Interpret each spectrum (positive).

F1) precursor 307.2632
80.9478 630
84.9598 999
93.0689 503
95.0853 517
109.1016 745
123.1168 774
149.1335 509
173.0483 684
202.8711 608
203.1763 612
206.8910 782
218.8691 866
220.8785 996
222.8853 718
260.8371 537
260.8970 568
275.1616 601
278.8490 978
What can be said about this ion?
Ion formula probably C20H35O2+. Much of the strong signal is not assigned to this ion. The spectrum may be mixed. RT 13.2 min. Collision energy 32.

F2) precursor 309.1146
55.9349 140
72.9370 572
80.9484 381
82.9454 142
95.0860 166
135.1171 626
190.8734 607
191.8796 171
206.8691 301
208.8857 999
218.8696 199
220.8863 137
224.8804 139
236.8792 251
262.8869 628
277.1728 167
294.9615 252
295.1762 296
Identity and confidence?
Fragments with one fitting formula: 135.1171 C10H15+, 95.0860 C7H11+. No formula scored well. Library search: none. The spectrum may be mixed. RT 13.4 min. Collision energy 32.

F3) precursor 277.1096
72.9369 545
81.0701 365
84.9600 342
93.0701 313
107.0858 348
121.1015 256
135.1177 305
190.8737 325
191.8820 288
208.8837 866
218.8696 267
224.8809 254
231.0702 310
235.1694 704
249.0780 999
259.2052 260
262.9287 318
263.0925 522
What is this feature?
Precursor loses C2H4 to 249.0780. Fragments with one fitting formula: 121.1015 C9H13+, 107.0858 C8H11+, 93.0701 C7H9+, 81.0701 C6H9+. No formula scored well. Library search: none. The spectrum may be mixed. RT 13.3 min. Collision energy 32.

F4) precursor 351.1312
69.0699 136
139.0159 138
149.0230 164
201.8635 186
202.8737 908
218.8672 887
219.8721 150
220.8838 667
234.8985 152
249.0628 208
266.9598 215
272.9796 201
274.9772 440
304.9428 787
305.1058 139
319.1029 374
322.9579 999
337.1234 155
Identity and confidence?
Fragments with one fitting formula: 149.0230 C8H5O3+, 69.0699 C5H9+. No formula scored well. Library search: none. The spectrum may be mixed. RT 13.1 min. Collision energy 32.

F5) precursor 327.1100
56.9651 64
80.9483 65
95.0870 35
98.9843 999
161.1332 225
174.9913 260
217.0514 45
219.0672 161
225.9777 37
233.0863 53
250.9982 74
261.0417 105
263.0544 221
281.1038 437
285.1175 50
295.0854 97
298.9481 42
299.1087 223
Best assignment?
Precursor loses CH2O2 to 281.1038. Fragments with one fitting formula: 161.1332 C12H17+. Tentative formulas, best first: C11H20N4NaO4S+ (53% of fragment height). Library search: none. The spectrum may be mixed. RT 13.5 min. Collision energy 32.

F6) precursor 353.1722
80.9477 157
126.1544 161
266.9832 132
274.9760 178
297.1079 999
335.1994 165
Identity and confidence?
Composition C20H26NaO4+; not identified further. Another ion of the same compound would help confirm this. The spectrum may be mixed. RT 13.4 min. Collision energy 32.

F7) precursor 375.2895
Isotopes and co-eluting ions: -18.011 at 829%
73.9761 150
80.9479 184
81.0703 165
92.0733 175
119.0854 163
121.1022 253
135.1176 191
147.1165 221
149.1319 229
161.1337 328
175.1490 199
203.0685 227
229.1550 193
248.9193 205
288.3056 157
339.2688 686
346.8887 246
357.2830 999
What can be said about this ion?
Composition C24H39O3+; not identified further. RT 13.6 min. Collision energy 32.

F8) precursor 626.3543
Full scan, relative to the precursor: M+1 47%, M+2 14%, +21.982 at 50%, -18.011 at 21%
80.9479 64
201.1606 61
201.8797 70
215.1785 77
267.0954 56
321.2538 93
339.2679 135 [C24H35O+]
414.3011 999 [C26H40NO3+]
432.3124 136 [C26H42NO4+ loss of C6H10O7]
Identity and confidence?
Likely formula C32H51NO11 ([M+H]+, ion C32H52NO11+). Likely class: Steroids and steroid derivatives. A better scan would help confirm this. Confidence 0.88. RT 13.6 min. Collision energy 32.
Candidates for C32H51NO11 [M+H]+, with the chance of each: Glycochenodeoxycholic acid 3-glucuronide, CC(CCC(=O)NCC(=O)O)C1CCC2C3C(O)CC4CC(OC5OC(C(=O)O)C(O)C(O)C5O)CCC4(C)C3CCC12C 0.22; CC(CCC(=O)NCC(=O)O)C1CCC2C3CCC4CC(OC5OC(C(=O)O)C(O)C(O)C5O)CCC4(C)C3CC(O)C12C (in silico) 0.10; not listed 0.68

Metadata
Sample origin: Homo sapiens
Acquired on: Thermo Q Exactive HF-X Orbitrap
This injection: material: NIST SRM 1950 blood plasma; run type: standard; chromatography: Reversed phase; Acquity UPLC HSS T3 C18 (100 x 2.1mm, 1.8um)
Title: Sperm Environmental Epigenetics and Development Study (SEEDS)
